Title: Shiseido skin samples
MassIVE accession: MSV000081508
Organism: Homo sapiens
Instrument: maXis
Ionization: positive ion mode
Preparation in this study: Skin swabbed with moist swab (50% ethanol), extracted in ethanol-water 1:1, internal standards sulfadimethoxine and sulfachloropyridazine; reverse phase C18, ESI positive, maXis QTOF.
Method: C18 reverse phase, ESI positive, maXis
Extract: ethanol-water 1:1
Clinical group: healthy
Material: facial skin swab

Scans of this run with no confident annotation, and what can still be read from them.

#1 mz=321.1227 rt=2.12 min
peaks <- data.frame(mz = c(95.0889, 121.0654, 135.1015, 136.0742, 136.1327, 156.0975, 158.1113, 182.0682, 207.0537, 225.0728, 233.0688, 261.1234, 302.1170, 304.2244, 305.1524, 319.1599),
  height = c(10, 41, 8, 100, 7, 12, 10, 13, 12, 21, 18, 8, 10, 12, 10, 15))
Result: Low-mass fragments fit 135.1015 C6H15O3+. Tentative formulas, best first: C19H17N2O3+, score 0.22.

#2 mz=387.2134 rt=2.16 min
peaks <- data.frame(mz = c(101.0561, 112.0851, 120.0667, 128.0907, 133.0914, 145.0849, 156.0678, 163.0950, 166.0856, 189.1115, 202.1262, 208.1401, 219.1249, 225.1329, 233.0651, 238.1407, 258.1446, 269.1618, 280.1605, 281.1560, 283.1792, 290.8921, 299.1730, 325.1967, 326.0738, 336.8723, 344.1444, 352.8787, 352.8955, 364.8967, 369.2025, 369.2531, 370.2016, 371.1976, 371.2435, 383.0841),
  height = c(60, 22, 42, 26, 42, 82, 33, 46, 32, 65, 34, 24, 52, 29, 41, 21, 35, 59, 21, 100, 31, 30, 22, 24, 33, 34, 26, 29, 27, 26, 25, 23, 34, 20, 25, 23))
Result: Mass differences fit H2O to 369.2025.

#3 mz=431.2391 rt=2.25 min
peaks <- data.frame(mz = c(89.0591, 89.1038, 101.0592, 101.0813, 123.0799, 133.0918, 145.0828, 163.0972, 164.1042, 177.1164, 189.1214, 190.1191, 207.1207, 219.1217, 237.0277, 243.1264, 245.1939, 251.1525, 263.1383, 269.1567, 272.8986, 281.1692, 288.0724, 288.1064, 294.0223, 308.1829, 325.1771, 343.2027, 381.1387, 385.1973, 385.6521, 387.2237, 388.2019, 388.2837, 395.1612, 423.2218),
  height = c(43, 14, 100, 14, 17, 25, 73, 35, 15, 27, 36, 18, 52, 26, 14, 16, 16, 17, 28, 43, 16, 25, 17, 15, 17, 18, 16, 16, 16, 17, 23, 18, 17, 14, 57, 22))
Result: Mass differences fit C2H6O to 385.1973. Low-mass fragments fit 89.0591 C4H9O2+.

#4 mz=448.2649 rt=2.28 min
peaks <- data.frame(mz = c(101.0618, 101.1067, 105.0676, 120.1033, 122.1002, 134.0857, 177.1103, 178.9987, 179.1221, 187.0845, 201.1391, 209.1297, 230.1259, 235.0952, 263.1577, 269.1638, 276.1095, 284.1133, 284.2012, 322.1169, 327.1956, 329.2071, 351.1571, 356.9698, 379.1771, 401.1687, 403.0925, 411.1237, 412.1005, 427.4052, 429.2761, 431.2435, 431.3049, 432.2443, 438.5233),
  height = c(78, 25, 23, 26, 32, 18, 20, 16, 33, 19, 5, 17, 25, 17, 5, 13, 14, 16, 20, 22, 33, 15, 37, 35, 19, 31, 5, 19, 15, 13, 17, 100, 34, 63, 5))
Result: Low-mass fragments fit 120.1033 C5H14NO2+, 101.1067 C5H13N2+.

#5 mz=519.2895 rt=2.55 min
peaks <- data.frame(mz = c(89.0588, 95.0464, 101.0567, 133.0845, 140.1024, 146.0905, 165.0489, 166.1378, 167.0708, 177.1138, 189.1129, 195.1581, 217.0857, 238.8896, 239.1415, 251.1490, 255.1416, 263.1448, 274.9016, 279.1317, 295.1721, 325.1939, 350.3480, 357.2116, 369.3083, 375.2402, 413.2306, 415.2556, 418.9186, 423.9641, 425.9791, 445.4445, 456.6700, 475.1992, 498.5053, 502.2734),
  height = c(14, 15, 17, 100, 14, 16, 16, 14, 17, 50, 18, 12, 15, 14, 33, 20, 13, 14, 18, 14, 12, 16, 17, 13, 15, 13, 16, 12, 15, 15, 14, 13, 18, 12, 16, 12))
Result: Low-mass fragments fit 89.0588 C4H9O2+.

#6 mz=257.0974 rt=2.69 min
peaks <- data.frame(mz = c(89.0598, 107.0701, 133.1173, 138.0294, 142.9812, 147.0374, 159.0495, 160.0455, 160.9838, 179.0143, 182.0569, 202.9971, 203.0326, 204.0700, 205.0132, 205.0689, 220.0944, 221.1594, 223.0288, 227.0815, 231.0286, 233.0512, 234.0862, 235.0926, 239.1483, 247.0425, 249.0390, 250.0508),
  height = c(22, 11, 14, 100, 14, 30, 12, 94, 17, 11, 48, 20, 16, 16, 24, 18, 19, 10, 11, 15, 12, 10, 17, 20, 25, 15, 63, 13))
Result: Low-mass fragments fit 107.0701 C4H11O3+, 89.0598 C4H9O2+.

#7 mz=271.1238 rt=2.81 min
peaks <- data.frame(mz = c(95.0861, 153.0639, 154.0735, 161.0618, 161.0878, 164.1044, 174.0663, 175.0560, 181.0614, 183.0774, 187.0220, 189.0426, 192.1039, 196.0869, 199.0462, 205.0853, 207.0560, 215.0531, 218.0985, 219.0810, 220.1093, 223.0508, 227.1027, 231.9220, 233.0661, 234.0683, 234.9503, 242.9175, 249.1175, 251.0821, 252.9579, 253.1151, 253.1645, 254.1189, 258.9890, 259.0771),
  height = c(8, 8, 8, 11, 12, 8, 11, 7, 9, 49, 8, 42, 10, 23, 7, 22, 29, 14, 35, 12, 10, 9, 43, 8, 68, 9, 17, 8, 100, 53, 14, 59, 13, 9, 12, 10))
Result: Mass differences fit H2O to 253.1151. Low-mass fragments fit 95.0861 C7H11+.

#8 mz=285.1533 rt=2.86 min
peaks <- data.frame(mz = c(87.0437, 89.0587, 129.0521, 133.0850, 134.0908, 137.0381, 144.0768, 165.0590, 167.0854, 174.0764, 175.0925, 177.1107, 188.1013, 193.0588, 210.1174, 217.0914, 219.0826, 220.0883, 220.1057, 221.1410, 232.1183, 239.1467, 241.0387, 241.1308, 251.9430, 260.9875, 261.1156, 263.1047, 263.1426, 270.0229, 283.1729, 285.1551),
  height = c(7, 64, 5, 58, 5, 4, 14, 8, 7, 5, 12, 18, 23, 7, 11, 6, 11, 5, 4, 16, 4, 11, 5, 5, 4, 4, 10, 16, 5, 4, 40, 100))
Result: Mass differences fit CH2O2 to 239.1467. Low-mass fragments fit 89.0587 C4H9O2+, 87.0437 C4H7O2+.

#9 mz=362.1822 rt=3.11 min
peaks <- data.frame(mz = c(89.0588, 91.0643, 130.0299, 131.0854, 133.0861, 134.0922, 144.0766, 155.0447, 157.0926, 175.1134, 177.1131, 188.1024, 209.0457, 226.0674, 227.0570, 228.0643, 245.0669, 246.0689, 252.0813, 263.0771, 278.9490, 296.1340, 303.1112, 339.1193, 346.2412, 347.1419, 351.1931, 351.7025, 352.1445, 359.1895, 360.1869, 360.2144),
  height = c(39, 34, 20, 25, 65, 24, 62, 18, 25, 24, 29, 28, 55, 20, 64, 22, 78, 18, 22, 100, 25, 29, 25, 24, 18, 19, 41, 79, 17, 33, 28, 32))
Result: Mass differences fit C3H9N to 303.1112. Low-mass fragments fit 89.0588 C4H9O2+.

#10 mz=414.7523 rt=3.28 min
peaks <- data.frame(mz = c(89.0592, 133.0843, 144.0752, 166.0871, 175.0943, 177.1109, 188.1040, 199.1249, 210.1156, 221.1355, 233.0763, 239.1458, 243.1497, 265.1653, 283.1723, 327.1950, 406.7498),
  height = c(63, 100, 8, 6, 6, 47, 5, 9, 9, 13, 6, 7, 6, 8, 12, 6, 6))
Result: Low-mass fragments fit 144.0752 C5H10N3O2+, 89.0592 C4H9O2+.

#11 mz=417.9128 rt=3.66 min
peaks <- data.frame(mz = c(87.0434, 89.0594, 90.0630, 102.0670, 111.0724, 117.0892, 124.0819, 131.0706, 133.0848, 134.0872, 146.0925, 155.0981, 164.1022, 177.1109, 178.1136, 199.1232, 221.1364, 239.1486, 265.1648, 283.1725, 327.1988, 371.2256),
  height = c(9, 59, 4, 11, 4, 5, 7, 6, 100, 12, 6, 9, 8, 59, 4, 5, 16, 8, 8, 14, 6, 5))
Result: Low-mass fragments fit 89.0594 C4H9O2+, 87.0434 C4H7O2+.

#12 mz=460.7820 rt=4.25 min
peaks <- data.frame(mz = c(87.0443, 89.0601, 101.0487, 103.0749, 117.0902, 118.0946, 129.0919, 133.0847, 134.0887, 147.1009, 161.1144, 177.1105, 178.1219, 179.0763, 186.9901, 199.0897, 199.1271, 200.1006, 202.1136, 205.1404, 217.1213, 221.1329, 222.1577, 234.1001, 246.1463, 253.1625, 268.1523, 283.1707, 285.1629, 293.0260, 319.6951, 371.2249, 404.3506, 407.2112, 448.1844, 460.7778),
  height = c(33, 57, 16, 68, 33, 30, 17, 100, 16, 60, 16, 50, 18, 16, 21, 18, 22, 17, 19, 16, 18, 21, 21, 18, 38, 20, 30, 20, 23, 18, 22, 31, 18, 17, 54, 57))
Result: Low-mass fragments fit 89.0601 C4H9O2+, 87.0443 C4H7O2+.

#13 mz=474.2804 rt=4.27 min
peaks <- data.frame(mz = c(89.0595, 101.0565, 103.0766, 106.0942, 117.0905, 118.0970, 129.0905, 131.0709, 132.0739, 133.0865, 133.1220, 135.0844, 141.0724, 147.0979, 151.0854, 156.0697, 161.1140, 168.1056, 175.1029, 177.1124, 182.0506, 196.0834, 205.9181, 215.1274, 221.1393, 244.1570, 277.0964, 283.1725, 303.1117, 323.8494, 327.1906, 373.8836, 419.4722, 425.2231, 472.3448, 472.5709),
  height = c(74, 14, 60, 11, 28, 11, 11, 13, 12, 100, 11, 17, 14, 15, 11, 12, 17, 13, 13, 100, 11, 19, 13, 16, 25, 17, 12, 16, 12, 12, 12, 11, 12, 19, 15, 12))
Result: Low-mass fragments fit 133.1220 C7H17O2+, 118.0970 C4H12N3O+, 89.0595 C4H9O2+.

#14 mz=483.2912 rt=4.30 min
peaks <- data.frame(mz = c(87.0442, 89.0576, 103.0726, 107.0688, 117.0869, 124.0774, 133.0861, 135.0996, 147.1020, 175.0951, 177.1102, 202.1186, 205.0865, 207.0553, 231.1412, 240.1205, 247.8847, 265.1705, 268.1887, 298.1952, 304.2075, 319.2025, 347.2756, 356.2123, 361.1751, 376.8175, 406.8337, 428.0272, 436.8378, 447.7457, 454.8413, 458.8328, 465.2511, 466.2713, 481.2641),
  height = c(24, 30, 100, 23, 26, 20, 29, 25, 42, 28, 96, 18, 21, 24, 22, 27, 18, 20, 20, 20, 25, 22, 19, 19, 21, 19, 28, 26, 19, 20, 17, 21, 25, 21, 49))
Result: Low-mass fragments fit 124.0774 C7H10NO+, 107.0688 C4H11O3+, 87.0442 C4H7O2+.

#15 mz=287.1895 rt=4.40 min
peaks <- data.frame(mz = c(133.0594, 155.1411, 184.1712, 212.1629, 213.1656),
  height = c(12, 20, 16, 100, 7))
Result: Tentative formulas, best first: C13H27N4OS+, score 0.18.

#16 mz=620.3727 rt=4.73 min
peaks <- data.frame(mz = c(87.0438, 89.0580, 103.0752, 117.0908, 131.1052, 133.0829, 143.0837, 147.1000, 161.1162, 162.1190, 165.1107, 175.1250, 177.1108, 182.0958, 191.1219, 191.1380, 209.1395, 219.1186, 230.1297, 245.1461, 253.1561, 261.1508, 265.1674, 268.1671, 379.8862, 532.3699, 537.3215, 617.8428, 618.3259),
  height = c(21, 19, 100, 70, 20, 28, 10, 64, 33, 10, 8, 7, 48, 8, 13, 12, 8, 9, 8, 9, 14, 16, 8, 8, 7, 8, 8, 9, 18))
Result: Low-mass fragments fit 89.0580 C4H9O2+, 87.0438 C4H7O2+.
